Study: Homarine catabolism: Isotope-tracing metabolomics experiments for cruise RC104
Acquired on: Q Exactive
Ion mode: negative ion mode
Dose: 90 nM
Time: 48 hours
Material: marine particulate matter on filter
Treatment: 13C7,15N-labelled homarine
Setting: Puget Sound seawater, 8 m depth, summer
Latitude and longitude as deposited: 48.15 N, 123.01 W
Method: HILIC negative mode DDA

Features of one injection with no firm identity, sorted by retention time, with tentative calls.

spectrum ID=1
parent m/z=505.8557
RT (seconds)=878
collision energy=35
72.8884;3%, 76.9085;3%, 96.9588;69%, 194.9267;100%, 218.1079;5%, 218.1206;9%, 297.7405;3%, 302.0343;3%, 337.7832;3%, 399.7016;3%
Reads as inorganic or metal-containing ion. Confidence 0.65.

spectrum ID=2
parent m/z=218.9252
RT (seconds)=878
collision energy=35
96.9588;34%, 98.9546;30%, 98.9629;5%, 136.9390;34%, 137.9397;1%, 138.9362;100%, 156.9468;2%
Reads as inorganic or metal-containing ion. Confidence 0.65.

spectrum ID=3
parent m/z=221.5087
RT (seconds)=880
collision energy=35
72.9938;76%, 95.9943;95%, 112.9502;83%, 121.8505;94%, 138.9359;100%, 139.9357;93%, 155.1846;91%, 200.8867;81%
Reads as inorganic or metal-containing ion. Confidence 0.65.

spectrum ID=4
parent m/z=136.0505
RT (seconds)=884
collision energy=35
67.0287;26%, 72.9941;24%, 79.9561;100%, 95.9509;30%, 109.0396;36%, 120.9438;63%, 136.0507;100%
Mass differences fit HCN to 109.0396. Small ions: 109.0396 C5H5N2O-. No confident formula. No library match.

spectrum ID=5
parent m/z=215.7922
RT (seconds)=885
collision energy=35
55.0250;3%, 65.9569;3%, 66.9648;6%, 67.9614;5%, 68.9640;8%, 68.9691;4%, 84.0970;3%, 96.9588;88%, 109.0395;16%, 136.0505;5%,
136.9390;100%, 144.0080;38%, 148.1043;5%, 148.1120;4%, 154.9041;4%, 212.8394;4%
Reads as inorganic or metal-containing ion. Confidence 0.80. The spectrum may be mixed.

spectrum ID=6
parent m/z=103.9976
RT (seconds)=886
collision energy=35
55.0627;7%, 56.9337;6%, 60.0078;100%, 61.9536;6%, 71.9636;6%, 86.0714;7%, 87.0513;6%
Mass differences fit CO2 to 60.0078. No confident formula. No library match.

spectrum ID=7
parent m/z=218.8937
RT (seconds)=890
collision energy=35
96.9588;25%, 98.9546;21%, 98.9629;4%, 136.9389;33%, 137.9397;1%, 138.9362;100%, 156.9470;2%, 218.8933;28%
Reads as inorganic or metal-containing ion. Confidence 0.80.

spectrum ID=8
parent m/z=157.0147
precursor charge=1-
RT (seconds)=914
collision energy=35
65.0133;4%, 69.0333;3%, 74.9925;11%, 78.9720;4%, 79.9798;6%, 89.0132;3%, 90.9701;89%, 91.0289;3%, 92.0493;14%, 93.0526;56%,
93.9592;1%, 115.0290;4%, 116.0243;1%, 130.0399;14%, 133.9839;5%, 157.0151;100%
Small ions: 92.0493 C6H6N-. No confident formula. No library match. The spectrum may be mixed.

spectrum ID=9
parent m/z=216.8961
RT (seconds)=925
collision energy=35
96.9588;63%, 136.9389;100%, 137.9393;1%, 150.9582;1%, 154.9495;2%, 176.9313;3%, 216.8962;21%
Reads as inorganic or metal-containing ion. Confidence 0.80.

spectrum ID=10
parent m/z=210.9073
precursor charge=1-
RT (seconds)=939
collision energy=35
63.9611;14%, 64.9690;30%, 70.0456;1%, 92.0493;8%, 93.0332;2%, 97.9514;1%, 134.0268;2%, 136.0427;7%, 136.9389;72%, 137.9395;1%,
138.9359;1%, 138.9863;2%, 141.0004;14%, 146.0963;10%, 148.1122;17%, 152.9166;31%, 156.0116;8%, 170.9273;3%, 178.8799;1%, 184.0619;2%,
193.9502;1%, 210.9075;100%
No confident formula. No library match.

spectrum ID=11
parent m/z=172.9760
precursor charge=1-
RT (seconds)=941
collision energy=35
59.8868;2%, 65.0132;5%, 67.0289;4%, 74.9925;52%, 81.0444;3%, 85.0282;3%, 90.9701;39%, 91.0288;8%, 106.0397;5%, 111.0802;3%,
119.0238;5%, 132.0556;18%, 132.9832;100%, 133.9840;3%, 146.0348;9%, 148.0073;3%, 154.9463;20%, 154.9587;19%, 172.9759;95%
No confident formula. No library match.

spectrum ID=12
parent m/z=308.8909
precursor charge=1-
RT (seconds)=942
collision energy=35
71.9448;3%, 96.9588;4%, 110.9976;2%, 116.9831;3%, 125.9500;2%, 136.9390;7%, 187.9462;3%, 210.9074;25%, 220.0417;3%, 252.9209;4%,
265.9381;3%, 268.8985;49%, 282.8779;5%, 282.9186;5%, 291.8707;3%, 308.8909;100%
Reads as inorganic or metal-containing ion. A better scan would help confirm this. Confidence 0.78.

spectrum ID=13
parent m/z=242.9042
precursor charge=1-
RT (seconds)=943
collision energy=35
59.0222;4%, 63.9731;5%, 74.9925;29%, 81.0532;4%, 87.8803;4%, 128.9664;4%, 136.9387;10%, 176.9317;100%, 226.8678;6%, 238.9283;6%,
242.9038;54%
Reads as inorganic or metal-containing ion. Confidence 0.80.

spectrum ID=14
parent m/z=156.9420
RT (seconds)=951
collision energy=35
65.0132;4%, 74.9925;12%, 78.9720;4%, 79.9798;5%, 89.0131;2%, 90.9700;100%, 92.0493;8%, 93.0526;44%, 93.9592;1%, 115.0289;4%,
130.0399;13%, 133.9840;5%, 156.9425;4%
No confident formula. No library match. The spectrum may be mixed.

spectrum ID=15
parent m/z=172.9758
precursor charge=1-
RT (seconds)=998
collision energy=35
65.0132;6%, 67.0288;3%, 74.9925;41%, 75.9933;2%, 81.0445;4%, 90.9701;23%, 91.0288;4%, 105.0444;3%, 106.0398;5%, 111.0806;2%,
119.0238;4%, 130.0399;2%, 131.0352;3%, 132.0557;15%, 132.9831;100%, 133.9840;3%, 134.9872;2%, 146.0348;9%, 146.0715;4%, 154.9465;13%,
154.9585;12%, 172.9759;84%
No confident formula. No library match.

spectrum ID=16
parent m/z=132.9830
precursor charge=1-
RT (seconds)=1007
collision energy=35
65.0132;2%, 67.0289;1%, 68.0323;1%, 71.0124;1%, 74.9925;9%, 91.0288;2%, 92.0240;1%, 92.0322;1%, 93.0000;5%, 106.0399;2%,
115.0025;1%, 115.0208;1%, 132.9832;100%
No confident formula. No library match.

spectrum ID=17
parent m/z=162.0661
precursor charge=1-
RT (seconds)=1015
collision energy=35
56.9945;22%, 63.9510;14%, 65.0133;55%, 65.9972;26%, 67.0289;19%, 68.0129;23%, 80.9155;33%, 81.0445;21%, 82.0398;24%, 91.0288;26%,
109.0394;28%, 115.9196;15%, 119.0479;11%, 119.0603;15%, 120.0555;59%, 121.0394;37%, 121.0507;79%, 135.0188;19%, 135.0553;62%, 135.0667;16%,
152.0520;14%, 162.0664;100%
Mass differences fit C2H2O to 120.0555, HNCO to 119.0603. Small ions: 121.0507 C5H5N4-, 120.0555 C6H6N3-, 119.0603 C7H7N2-, 109.0394 C5H5N2O-, 91.0288 C5H3N2-, 82.0398 C3H4N3-, 81.0445 C4H5N2-. No confident formula. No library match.

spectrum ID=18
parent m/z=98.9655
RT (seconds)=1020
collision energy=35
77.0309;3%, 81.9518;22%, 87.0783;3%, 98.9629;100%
Reads as inorganic or metal-containing ion. A better scan would help confirm this. Confidence 0.78. The spectrum may be mixed.

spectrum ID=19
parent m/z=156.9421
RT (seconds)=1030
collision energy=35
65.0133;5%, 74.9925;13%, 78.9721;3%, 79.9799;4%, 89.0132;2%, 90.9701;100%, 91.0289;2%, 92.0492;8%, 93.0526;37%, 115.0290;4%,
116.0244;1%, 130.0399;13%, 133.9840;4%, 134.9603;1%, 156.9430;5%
No confident formula. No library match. The spectrum may be mixed.

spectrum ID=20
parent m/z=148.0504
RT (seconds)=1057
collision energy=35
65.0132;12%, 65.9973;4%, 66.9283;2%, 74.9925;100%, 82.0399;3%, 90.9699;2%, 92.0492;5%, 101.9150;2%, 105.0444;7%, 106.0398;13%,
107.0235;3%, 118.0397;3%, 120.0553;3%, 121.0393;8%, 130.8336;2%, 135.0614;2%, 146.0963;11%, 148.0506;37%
Mass differences fit C2H2O to 106.0398. Small ions: 106.0398 C5H4N3-, 105.0444 C6H5N2-, 92.0492 C6H6N-. No confident formula. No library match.

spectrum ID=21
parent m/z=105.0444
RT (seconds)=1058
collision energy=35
64.0180;28% <C4H2N->, 65.0133;5% <C3HN2->, 90.9701;2%, 105.0445;100% <precursor>
C6H5N2-; most likely C6H6N2 as [M-H]-. No structure assigned. Confidence 0.76.

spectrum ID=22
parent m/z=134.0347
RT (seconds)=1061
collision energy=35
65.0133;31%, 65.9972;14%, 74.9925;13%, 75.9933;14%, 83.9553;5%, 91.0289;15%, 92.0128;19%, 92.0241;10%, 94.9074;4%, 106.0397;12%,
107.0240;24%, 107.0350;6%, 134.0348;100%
Mass differences fit HCN to 107.0240, CO to 106.0397, C2H2O to 92.0241, HNCO to 91.0289. Small ions: 106.0397 C5H4N3-, 92.0241 C4H2N3-, 91.0289 C5H3N2-. No confident formula. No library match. The spectrum may be mixed.
